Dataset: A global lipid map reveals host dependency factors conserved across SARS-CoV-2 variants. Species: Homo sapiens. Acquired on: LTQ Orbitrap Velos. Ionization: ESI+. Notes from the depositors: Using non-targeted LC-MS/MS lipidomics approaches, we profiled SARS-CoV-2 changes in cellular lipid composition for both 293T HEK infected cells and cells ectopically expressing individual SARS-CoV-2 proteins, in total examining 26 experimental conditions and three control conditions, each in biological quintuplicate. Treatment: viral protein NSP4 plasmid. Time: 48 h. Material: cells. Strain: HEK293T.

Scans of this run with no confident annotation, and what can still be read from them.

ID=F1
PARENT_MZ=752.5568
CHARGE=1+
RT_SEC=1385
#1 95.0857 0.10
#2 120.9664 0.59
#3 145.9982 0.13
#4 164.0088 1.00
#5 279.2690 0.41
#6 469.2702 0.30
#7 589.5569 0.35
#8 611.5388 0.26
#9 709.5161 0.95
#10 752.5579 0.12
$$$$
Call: Best ion formula, uncertain: C41H80NNaO7P+. This scan alone may not settle the call.
Annotated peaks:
- 95.0857 C7H11+
- 145.9982 C2H6NNaO3P+
- 164.0088 C2H8NNaO4P+
- 279.2690 C19H35O+
- 469.2702 C23H43NaO6P+
- 589.5569 C39H73O3+
- 611.5388 C39H72NaO3+
- 709.5161 C39H75NaO7P+
- 752.5579 C41H80NNaO7P+ (precursor)

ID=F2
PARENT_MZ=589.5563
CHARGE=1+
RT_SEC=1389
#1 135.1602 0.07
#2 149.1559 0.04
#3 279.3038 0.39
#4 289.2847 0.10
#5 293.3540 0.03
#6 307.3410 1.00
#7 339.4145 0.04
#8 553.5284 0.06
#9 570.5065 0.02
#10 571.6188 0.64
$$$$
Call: The ion is C39H73O3+. This scan alone may not settle the call. Some main peaks are unassigned, so the spectrum may be mixed.

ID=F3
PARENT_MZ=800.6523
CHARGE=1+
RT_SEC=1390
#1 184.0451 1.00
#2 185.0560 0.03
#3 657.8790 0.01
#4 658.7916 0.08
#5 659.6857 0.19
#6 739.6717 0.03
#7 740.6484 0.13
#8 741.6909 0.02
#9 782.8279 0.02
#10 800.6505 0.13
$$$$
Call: Best ion formula, uncertain: C46H91NO7P+. This scan alone may not settle the call.

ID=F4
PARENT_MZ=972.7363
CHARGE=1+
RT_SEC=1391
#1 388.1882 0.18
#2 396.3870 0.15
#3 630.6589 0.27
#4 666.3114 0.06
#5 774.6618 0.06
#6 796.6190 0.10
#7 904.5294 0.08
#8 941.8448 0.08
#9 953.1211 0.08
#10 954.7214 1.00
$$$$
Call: Best ion formula, uncertain: C54H102NO13+.

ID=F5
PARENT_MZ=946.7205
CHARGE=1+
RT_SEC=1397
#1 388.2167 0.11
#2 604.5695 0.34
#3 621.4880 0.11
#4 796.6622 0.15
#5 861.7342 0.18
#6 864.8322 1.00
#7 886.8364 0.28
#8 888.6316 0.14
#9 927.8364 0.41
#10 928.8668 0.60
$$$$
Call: Best ion formula, uncertain: C52H100NO13+. This scan alone may not settle the call. Some main peaks are unassigned, so the spectrum may be mixed.

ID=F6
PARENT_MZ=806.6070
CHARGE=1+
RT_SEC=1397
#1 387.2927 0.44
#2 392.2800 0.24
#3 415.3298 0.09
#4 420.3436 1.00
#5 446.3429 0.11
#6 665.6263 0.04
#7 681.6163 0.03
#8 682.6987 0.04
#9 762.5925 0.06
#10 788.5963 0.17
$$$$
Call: Best ion formula, uncertain: C47H85NO7P+. This scan alone may not settle the call.

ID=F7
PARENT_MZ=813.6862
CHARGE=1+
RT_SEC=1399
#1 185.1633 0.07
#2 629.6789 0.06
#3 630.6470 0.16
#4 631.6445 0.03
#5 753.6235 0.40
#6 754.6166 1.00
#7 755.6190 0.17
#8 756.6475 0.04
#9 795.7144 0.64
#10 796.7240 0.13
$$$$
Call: Best ion formula, uncertain: C47H94N2O6P+. This scan alone may not settle the call.

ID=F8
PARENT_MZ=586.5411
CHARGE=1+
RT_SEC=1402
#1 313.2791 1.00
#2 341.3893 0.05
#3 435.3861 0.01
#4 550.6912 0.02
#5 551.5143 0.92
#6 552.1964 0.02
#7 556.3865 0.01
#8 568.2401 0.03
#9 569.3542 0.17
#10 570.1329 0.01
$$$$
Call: Best ion formula, uncertain: C35H72NO5+. Some main peaks are unassigned, so the spectrum may be mixed.

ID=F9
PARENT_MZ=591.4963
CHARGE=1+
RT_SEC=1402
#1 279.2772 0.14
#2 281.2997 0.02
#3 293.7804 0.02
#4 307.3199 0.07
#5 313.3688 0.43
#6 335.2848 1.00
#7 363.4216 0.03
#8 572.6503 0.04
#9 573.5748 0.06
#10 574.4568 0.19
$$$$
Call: The ion is C35H68NaO5+. This ion alone may not settle the call.

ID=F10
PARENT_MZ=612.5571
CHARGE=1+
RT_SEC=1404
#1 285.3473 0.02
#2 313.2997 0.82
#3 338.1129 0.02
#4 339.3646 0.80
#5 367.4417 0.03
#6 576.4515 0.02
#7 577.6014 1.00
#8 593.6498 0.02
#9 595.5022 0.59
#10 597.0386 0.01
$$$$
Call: Best ion formula, uncertain: C37H74NO5+.

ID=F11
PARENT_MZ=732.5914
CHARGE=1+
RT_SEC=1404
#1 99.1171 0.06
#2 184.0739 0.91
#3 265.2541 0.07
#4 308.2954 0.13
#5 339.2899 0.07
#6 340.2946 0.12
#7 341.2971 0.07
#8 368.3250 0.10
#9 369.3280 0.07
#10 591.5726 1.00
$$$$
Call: Best ion formula, uncertain: C41H83NO7P+. Likely class: Glycerophospholipids.
Annotated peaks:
- 99.1171 C7H15+
- 184.0739 C5H15NO4P+
- 265.2541 C18H33O+
- 308.2954 C20H38NO+
- 339.2899 C21H39O3+
- 591.5726 C39H75O3+

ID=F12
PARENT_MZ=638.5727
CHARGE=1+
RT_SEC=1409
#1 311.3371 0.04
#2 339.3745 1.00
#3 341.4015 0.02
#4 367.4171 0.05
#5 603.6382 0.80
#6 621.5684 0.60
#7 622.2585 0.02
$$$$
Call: Best ion formula, uncertain: C39H76NO5+. Some main peaks are unassigned, so the spectrum may be mixed.

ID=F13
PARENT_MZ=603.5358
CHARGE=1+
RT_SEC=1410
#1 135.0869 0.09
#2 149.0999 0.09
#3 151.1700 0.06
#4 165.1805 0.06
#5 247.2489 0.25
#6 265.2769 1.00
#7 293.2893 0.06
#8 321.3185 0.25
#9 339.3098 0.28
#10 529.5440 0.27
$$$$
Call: Best ion formula, uncertain: C39H71O4+. Some main peaks are unassigned, so the spectrum may be mixed.

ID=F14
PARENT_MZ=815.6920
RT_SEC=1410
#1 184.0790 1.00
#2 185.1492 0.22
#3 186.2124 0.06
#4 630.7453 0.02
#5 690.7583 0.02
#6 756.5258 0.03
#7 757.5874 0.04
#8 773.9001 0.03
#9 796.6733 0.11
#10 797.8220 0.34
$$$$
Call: Best ion formula, uncertain: C47H94N2O6P+. The selected precursor is its M+2 isotope peak.

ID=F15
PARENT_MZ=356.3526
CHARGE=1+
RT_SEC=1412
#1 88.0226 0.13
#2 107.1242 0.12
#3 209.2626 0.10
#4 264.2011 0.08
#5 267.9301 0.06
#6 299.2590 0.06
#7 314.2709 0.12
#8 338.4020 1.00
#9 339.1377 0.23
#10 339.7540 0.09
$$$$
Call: Best ion formula, uncertain: C22H46NO2+. Some main peaks are unassigned, so the spectrum may be mixed.

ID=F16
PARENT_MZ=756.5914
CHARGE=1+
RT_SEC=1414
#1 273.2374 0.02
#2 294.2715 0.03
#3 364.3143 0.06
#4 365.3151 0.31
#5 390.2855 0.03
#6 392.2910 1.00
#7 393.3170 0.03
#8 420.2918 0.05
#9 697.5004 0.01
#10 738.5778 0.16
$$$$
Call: The ion is C43H83NO7P+. This scan alone may not settle the call.

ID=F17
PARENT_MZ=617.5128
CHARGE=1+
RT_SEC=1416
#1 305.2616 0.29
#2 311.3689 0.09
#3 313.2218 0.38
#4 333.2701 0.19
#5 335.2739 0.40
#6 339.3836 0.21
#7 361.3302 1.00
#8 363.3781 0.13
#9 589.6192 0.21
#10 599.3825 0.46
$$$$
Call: Best ion formula, uncertain: C37H70NaO5+. This ion alone may not settle the call.

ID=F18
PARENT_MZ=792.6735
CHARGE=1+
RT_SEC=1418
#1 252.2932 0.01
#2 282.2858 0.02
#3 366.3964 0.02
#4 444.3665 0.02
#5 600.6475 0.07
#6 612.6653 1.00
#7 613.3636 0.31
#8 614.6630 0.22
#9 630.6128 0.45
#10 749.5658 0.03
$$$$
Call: Best ion formula, uncertain: C48H90NO7+.

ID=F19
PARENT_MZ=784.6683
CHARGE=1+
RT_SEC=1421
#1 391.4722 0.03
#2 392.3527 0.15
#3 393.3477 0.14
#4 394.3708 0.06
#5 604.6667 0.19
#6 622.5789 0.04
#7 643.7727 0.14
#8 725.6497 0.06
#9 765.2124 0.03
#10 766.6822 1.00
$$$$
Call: Best ion formula, uncertain: C46H90NO8+. This scan alone may not settle the call. Some main peaks are unassigned, so the spectrum may be mixed.

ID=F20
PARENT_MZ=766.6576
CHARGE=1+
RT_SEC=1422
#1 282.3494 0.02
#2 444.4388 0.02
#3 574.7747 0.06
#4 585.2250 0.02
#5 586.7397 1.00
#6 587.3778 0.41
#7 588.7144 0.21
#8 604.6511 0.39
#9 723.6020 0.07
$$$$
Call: The ion is C46H88NO7+. This scan alone may not settle the call. Some main peaks are unassigned, so the spectrum may be mixed.

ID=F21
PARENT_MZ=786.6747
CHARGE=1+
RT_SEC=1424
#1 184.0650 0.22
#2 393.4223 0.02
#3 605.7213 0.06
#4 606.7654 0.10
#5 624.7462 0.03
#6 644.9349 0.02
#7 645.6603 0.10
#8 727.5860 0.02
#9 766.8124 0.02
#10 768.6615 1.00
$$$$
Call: Best ion formula, uncertain: C46H90NO8+. The selected precursor is its M+2 isotope peak.

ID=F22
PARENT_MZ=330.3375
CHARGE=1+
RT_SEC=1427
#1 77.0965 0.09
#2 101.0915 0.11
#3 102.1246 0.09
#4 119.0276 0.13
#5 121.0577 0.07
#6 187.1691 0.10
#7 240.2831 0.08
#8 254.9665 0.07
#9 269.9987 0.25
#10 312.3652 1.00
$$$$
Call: Best ion formula, uncertain: C20H44NO2+. Some main peaks are unassigned, so the spectrum may be mixed.

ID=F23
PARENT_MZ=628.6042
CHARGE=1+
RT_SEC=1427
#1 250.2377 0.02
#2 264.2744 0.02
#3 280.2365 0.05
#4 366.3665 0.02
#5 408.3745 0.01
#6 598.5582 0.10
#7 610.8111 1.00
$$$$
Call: The ion is C42H78NO2+. This scan alone may not settle the call. Some main peaks are unassigned, so the spectrum may be mixed.

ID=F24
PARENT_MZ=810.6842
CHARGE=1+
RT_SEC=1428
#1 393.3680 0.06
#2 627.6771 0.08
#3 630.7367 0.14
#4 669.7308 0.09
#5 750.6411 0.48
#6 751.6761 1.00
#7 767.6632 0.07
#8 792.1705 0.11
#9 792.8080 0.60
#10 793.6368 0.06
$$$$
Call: Best ion formula, uncertain: C48H92NO8+. This scan alone may not settle the call.

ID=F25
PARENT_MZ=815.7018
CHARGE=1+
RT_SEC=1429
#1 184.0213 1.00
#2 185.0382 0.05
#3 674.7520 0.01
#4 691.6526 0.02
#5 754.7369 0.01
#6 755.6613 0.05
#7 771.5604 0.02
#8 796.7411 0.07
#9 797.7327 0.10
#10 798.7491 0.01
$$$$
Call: Best ion formula, uncertain: C47H96N2O6P+. Some main peaks are unassigned, so the spectrum may be mixed.

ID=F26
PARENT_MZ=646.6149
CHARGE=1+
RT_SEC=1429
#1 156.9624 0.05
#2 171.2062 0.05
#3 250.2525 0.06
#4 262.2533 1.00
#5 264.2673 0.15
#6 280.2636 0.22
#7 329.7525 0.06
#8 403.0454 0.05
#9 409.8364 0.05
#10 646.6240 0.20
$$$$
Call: C42H80NO3+; most likely C42H79NO3 as [M+H]+. No structure assigned. This scan alone may not settle the call.
Annotated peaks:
- 250.2525 C17H32N+
- 262.2533 C18H32N+
- 280.2636 C18H34NO+

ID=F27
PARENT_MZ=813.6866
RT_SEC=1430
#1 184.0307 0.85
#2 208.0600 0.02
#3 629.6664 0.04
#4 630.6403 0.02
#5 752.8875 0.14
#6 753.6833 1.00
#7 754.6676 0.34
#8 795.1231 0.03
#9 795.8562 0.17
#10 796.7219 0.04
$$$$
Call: Best ion formula, uncertain: C47H94N2O6P+. This scan alone may not settle the call.

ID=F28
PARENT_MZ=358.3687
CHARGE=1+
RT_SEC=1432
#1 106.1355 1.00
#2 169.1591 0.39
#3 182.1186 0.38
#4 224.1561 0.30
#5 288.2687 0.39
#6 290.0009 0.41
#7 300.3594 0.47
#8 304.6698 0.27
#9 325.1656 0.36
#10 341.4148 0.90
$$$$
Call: Best ion formula, uncertain: C22H48NO2+.

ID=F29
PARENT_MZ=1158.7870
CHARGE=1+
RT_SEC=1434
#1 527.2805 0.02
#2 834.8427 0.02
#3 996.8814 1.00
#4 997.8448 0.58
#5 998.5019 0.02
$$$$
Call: Best ion formula, uncertain: C60H113NNaO18+. This ion alone may not settle the call.

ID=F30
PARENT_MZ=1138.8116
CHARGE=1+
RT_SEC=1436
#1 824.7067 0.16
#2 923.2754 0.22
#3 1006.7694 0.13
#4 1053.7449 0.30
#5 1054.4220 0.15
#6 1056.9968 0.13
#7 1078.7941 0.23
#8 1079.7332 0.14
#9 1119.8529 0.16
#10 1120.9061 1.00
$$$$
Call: Best ion formula, uncertain: C60H114NO18+. The selected precursor is its M+2 isotope peak.

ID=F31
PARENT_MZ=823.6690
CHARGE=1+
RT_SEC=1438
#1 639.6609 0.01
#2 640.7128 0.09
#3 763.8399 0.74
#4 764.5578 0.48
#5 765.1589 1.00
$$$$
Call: The ion is C46H93N2NaO6P+. This scan alone may not settle the call. Some main peaks are unassigned, so the spectrum may be mixed.

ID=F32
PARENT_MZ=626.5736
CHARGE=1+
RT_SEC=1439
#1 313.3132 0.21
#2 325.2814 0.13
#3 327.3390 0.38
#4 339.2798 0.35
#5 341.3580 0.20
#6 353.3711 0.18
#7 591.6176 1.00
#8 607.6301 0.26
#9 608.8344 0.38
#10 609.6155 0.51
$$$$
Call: Best ion formula, uncertain: C38H76NO5+. This scan alone may not settle the call. Some main peaks are unassigned, so the spectrum may be mixed.

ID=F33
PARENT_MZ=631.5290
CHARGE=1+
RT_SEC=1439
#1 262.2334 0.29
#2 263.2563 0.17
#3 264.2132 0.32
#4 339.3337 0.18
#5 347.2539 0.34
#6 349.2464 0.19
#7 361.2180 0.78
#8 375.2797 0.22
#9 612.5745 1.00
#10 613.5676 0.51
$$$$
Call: Best ion formula, uncertain: C38H72NaO5+. This ion alone may not settle the call.

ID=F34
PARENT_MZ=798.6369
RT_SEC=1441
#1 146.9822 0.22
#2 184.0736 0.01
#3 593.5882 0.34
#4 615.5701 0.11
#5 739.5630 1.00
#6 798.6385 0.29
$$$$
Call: Probably PC O-36:0, C44H90NO7P, as [M+Na]+.
Annotated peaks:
- 146.9822 C2H5NaO4P+
- 593.5882 C39H77O3+
- 615.5701 C39H76NaO3+
- 739.5630 C41H81NaO7P+
- 798.6385 C44H90NNaO7P+ (precursor)
